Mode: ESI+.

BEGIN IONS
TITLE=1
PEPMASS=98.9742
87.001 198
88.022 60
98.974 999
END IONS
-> Tentative composition H3O4S+. May be an in-source fragment. Eluted at 14.7 min.

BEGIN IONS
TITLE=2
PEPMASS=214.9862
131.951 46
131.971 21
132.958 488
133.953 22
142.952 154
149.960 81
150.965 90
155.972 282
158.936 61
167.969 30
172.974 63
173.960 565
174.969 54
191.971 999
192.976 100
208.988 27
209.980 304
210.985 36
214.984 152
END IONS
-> Likely inorganic or metal-containing ion. (p = 0.80). Eluted at 14.7 min.

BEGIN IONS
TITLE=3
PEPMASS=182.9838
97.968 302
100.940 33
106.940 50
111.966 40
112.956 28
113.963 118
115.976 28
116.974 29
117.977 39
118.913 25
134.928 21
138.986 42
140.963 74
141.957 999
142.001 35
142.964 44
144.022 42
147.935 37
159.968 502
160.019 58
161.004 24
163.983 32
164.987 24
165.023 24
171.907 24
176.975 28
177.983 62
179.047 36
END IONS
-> Likely inorganic or metal-containing ion. (p = 0.80). Eluted at 14.7 min.

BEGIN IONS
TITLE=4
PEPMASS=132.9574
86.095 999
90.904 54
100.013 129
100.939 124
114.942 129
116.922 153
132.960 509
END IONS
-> Reads as iron adduct ion (FeC2H5O3+). A better scan would help confirm this. (p = 0.91). Eluted at 14.8 min.

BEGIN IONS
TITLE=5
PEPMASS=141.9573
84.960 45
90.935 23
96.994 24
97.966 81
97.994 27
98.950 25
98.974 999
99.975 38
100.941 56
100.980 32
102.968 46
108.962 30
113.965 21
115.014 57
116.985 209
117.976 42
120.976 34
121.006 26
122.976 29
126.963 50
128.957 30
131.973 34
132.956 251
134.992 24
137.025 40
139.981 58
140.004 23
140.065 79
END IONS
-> Likely inorganic or metal-containing ion. (p = 0.80). Eluted at 15.0 min.

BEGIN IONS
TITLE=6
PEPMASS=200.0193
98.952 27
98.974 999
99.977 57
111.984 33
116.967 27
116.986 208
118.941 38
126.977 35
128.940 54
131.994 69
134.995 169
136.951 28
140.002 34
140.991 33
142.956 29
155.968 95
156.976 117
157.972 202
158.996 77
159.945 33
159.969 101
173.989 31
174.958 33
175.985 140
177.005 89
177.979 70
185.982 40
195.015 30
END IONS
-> Likely inorganic or metal-containing ion. (p = 0.80). Eluted at 15.0 min.

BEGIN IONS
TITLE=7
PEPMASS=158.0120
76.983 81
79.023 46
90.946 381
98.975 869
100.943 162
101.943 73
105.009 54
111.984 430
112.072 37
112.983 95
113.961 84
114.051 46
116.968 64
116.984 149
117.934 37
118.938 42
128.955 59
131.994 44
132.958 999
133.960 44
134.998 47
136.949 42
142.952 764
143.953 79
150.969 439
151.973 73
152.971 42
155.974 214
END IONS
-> Likely inorganic or metal-containing ion. (p = 0.80). Eluted at 15.0 min.

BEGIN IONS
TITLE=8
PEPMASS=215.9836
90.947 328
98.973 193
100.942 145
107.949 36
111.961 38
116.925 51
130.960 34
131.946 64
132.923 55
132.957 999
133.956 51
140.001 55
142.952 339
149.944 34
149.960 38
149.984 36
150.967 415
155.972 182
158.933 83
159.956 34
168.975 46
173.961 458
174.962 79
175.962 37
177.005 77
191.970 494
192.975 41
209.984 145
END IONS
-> Likely inorganic or metal-containing ion. (p = 0.80). Eluted at 15.0 min.

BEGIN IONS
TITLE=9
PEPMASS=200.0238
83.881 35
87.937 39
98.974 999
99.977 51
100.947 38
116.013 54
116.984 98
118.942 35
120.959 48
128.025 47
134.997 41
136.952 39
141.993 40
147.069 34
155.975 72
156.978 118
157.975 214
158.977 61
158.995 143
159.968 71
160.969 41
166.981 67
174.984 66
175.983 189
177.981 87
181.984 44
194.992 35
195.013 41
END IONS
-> Likely inorganic or metal-containing ion. A better scan would help confirm this. (p = 0.76). Eluted at 15.0 min.

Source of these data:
Species: Mus musculus
Instrument: maXis
Project: CalTech murine model autism study
Repository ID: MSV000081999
